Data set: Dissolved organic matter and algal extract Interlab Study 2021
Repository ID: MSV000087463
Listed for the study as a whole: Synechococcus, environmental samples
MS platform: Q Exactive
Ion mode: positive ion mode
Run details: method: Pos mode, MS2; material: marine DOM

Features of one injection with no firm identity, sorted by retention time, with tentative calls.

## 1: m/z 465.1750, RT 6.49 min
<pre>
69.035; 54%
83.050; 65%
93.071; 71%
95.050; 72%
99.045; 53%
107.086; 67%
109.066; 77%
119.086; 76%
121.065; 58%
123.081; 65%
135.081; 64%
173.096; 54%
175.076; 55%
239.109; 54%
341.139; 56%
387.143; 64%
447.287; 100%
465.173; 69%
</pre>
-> Likely formula C23H28O10 ([M+H]+, ion C23H29O10+). Estimated probability 0.86.

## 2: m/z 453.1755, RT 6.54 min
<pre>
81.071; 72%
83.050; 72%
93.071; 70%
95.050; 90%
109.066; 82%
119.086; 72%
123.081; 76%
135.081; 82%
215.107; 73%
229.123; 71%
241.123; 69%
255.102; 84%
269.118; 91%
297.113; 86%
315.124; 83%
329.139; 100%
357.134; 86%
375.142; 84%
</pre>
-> Likely formula C22H28O10 ([M+H]+, ion C22H29O10+). Estimated probability 0.84.

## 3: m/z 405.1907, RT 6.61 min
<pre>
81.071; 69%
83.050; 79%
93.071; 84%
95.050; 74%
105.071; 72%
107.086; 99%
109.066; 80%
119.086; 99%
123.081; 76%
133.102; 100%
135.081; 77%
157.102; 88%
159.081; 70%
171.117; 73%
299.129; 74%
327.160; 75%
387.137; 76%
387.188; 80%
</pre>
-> Likely formula C22H28O7 ([M+H]+, ion C22H29O7+). Estimated probability 0.73.

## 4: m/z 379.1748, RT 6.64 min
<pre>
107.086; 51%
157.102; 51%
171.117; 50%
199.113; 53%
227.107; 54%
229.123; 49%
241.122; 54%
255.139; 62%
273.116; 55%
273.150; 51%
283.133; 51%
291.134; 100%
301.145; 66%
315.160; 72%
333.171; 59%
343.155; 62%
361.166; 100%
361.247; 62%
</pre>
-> Likely formula C20H26O7 ([M+H]+, ion C20H27O7+). Estimated probability 0.97.

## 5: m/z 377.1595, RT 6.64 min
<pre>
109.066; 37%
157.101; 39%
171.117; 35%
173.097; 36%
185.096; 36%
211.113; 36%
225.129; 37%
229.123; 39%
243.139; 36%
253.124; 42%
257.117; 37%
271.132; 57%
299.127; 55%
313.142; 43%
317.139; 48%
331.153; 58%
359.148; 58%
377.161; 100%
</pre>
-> Ion formula C20H25O7+; adduct and structure open. Estimated probability 1.00.

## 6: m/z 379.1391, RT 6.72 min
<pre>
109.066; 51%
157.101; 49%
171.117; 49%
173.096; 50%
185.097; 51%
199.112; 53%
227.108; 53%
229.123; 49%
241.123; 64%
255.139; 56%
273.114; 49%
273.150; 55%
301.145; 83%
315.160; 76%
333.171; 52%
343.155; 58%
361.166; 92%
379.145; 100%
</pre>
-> Reads as calcium adduct ion (CaC14H26N3O5Na+). Estimated probability 0.53.

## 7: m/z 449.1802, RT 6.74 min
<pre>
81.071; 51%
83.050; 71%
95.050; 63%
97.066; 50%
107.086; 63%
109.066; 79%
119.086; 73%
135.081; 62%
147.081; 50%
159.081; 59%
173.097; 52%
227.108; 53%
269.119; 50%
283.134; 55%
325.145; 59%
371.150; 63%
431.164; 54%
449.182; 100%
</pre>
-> Likely formula C23H28O9 ([M+H]+, ion C23H29O9+). Estimated probability 0.83.

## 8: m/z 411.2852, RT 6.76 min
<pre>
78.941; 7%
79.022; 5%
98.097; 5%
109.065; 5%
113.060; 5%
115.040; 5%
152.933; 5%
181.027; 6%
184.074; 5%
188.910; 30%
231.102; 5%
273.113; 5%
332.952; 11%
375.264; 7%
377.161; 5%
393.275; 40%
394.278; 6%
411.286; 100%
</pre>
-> Ion formula probably C22H39N2O5+. A better scan would help confirm this.

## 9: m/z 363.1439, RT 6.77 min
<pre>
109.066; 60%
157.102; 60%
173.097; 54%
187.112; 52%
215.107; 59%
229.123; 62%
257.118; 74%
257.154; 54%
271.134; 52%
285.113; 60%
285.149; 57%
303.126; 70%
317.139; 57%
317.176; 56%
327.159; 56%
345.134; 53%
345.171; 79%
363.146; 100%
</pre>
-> Likely formula C19H22O7 ([M+H]+, ion C19H23O7+). Estimated probability 0.88.
Candidates for C19H22O7 [M+H]+, with the chance of each: 12% Nagilactone C, CC(C)c1oc(=O)cc2c1C(O)C1OC(=O)C3(C)C(O)C4OC4C2(C)C13; 4% CC1C(=O)OC2CC34C5OC(=O)C3(OC3OC(=O)C(C)C34C(C)C5C)C21; 84% none of these

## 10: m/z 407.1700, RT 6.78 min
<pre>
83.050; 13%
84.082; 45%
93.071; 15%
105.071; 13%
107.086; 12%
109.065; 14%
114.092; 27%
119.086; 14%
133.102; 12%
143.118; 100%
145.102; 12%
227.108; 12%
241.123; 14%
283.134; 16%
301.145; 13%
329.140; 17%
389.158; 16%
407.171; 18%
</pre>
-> Formula candidates: C22H23N4O4+ 0.13. Neutral losses: C6H12O6 to 227.108. Fragments with one fitting formula: 143.118 C7H15N2O+, 114.092 C6H12NO+, 84.082 C5H10N+.

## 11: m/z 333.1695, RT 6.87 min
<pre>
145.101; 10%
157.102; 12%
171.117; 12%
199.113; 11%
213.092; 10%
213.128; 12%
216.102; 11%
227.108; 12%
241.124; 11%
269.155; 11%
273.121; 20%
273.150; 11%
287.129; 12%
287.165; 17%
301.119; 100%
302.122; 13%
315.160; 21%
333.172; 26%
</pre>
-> Ion formula C19H25O5+; adduct and structure open. Estimated probability 0.99.

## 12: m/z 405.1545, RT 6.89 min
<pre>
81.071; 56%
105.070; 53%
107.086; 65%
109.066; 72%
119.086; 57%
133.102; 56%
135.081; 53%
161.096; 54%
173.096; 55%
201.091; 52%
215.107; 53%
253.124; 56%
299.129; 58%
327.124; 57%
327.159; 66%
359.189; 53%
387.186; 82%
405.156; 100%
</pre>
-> Ion formula probably C21H25O8+. Estimated probability 0.75.

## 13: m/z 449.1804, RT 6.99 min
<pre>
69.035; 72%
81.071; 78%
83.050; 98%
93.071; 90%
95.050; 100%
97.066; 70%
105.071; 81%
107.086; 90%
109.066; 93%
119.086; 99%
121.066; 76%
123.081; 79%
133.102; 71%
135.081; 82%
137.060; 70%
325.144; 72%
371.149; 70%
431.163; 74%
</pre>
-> Likely formula C23H28O9 ([M+H]+, ion C23H29O9+). Estimated probability 0.84.

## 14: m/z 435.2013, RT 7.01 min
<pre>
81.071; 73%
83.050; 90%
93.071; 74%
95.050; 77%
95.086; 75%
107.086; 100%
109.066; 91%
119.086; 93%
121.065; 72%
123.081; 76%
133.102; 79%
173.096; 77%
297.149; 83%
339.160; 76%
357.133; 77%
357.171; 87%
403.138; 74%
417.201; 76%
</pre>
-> Likely formula C23H30O8 ([M+H]+, ion C23H31O8+). Estimated probability 0.85.

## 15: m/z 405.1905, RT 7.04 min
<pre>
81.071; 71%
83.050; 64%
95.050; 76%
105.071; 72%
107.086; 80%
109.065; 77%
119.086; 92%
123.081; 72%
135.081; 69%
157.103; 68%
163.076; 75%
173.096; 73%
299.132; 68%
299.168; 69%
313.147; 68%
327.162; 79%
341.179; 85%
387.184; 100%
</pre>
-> Ion formula C22H29O7+; adduct and structure open. Estimated probability 0.97.

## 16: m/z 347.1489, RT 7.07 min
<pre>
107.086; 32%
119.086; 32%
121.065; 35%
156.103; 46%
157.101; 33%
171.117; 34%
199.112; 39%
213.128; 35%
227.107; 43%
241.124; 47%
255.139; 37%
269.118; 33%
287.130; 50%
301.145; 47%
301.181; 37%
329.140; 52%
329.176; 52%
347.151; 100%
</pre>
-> Ion formula C19H23O6+; adduct and structure open. Estimated probability 1.00.

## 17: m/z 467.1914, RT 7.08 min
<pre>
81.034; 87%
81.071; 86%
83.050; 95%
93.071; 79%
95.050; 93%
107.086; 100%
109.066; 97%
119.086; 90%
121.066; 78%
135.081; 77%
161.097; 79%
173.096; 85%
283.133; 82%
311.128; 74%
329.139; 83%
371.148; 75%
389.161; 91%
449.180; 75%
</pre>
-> Likely formula C23H30O10 ([M+H]+, ion C23H31O10+). Estimated probability 0.89.

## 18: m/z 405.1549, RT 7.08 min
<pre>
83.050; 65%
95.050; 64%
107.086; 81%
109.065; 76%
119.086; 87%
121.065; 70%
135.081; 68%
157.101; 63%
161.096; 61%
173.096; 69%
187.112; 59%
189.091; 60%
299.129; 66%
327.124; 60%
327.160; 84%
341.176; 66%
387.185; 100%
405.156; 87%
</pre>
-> Ion formula probably C21H25O8+. Estimated probability 0.75.

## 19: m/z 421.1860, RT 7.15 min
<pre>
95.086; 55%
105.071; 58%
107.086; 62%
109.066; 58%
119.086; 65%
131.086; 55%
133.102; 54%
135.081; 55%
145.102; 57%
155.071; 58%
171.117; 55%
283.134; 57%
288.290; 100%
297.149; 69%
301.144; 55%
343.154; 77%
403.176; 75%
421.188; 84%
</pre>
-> Ion formula probably C22H29O8+. Estimated probability 0.78.

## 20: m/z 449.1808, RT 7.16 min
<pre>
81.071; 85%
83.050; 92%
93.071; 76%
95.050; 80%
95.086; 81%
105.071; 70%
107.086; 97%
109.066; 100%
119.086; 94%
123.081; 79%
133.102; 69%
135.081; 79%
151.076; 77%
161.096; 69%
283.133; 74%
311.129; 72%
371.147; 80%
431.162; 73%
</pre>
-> Likely formula C23H28O9 ([M+H]+, ion C23H29O9+). Estimated probability 0.83.

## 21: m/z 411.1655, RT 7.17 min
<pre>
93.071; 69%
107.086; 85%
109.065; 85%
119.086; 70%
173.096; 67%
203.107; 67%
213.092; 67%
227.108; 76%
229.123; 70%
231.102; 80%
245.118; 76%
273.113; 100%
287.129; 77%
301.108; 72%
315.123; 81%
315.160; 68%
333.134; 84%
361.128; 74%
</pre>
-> Likely formula C20H26O9 ([M+H]+, ion C20H27O9+). Estimated probability 0.72.

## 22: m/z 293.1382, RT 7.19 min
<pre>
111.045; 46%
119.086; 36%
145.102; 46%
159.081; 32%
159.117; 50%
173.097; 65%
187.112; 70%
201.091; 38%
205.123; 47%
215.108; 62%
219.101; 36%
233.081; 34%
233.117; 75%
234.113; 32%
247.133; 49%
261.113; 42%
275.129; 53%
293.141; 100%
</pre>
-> Ion formula C16H21O5+; adduct and structure open. Estimated probability 1.00.

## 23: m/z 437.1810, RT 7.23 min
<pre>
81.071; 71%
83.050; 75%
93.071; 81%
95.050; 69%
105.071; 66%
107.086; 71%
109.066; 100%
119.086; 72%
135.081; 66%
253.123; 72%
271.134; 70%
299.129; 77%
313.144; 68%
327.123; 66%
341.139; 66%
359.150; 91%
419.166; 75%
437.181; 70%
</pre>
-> Likely formula C22H28O9 ([M+H]+, ion C22H29O9+). Estimated probability 0.84.

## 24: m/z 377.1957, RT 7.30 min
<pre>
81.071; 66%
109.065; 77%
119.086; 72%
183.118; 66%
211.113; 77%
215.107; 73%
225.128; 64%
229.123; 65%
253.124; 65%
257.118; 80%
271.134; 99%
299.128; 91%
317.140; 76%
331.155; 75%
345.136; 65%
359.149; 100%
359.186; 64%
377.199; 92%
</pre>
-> Likely formula C21H28O6 ([M+H]+, ion C21H29O6+). Estimated probability 0.84.

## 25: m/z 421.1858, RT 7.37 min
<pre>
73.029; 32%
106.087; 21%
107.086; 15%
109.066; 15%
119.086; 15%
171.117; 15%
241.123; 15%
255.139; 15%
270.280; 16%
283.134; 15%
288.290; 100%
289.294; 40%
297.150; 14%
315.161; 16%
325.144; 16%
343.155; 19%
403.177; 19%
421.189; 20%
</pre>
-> Likely formula C22H28O8 ([M+H]+, ion C22H29O8+). Estimated probability 0.92.
